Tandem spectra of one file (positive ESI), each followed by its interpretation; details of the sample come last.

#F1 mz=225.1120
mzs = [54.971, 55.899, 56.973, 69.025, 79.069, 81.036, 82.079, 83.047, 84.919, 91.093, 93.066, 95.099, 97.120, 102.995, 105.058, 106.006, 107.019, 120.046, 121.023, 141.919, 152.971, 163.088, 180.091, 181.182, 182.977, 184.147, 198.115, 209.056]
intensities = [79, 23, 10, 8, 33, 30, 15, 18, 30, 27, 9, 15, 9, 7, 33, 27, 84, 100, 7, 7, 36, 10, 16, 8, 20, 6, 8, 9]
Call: The ion is C12H17O4+. This scan alone may not settle the call. Much of the strong signal is not assigned to this ion. tR 2060 s.

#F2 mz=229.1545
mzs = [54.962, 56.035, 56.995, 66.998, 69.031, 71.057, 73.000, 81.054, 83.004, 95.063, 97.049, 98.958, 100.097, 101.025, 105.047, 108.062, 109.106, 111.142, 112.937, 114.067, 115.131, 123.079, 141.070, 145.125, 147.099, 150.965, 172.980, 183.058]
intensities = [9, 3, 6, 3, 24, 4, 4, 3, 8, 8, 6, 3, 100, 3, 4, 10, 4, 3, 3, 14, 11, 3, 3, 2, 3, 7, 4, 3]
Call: Tentative composition C11H21N2O3+. This scan alone may not settle the call. tR 2060 s.

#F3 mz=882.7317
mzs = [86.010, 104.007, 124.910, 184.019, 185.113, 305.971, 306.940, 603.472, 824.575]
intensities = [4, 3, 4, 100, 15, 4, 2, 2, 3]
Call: Tentative composition C52H101NO7P+. This scan alone may not settle the call. Much of the strong signal is not assigned to this ion. tR 2061 s.

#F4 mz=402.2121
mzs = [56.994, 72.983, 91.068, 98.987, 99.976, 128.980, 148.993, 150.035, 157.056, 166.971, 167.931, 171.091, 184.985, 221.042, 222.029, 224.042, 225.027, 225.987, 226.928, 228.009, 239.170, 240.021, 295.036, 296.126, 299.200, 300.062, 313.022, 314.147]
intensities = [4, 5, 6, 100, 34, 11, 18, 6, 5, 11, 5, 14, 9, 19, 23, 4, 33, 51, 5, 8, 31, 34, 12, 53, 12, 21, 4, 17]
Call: Likely siloxane background ion. This scan alone may not settle the call. (p = 0.93). tR 2061 s.

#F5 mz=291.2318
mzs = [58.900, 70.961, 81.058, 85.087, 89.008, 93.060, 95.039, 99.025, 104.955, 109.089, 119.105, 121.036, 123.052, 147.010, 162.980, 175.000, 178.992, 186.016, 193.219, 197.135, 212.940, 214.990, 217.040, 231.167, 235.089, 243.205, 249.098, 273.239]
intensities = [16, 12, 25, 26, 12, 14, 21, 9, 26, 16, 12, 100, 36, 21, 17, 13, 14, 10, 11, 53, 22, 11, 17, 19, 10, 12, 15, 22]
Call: Tentative composition C19H31O2+. Much of the strong signal is not assigned to this ion. tR 2061 s.

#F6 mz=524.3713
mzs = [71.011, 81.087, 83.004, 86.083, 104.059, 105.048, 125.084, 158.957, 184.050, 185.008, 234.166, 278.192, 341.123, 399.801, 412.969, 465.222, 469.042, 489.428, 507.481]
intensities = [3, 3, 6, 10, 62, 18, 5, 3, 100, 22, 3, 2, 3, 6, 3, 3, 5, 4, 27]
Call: The ion is C26H55NO7P+. This scan alone may not settle the call. tR 2061 s.

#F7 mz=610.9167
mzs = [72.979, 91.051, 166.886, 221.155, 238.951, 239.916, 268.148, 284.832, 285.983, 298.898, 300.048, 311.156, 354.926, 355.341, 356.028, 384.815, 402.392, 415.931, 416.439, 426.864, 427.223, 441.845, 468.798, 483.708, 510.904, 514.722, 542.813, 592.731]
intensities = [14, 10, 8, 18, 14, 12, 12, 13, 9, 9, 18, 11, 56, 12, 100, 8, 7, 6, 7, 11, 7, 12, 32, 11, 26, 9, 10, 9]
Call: Likely inorganic or metal-containing ion. (p = 0.65). tR 2061 s.

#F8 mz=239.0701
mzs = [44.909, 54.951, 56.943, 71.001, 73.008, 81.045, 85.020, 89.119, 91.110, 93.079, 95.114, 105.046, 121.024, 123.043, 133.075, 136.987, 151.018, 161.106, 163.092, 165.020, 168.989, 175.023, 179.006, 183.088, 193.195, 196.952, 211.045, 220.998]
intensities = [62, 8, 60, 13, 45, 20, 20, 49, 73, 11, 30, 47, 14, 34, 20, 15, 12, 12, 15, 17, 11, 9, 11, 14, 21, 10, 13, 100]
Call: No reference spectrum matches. Formula: undetermined. tR 2061 s.

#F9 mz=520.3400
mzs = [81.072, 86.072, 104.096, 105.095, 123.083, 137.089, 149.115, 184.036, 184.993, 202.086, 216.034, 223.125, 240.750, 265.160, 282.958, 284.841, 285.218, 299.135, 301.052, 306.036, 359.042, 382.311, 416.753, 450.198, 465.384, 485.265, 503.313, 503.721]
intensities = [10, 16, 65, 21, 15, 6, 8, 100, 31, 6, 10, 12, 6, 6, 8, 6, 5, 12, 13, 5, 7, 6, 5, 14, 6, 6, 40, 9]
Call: Tentative composition C26H51NO7P+. This scan alone may not settle the call. tR 2061 s.

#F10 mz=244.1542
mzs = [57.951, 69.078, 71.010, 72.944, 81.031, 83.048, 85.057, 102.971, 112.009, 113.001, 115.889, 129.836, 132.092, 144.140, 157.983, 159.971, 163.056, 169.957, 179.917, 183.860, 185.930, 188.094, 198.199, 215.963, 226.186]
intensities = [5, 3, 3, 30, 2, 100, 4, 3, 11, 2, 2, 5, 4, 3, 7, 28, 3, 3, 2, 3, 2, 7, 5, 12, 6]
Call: Tentative composition C12H22NO4+. (p = 0.88). tR 2061 s.
Peak formulas, by exact mass: 83.048 = C5H7O+

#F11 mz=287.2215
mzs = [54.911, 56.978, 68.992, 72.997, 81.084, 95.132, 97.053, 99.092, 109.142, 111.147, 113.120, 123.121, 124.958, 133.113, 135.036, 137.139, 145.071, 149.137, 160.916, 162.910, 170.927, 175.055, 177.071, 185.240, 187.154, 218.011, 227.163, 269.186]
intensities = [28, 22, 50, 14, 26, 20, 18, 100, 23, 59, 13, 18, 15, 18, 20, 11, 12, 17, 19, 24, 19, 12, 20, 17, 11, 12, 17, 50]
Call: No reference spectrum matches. Formula: undetermined. tR 2061 s.

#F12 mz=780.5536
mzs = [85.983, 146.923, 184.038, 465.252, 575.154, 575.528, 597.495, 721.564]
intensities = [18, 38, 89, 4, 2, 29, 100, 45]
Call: Tentatively the lipid PC 34:2 (C42H80NO8P, [M+Na]+). This ion alone may not settle the call. (p = 0.58). tR 2061 s.
Peak formulas, by exact mass: 597.495 = C34H71NaO4P+; 184.038 = C11H6NO2+

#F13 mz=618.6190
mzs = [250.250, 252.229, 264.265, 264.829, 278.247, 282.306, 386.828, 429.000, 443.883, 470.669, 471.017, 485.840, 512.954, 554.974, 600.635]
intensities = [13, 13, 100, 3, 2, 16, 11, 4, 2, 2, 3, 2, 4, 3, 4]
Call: Tentative composition C41H80NO2+. Much of the strong signal is not assigned to this ion. tR 2062 s.

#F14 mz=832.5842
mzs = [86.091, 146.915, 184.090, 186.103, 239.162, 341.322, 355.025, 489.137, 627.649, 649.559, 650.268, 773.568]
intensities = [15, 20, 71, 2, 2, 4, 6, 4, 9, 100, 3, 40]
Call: The ion is C46H84NNaO8P+. This scan alone may not settle the call. tR 2062 s.

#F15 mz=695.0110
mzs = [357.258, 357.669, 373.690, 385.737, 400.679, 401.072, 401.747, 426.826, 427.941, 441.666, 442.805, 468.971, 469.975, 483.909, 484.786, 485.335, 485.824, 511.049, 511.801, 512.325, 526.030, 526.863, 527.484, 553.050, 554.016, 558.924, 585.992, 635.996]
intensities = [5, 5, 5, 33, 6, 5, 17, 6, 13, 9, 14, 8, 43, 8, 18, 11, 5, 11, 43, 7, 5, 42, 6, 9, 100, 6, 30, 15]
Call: Likely inorganic or metal-containing ion. (p = 0.65). tR 2062 s.

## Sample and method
Sample origin: Homo sapiens
Acquired on: Orbitrap Eclipse
Sample: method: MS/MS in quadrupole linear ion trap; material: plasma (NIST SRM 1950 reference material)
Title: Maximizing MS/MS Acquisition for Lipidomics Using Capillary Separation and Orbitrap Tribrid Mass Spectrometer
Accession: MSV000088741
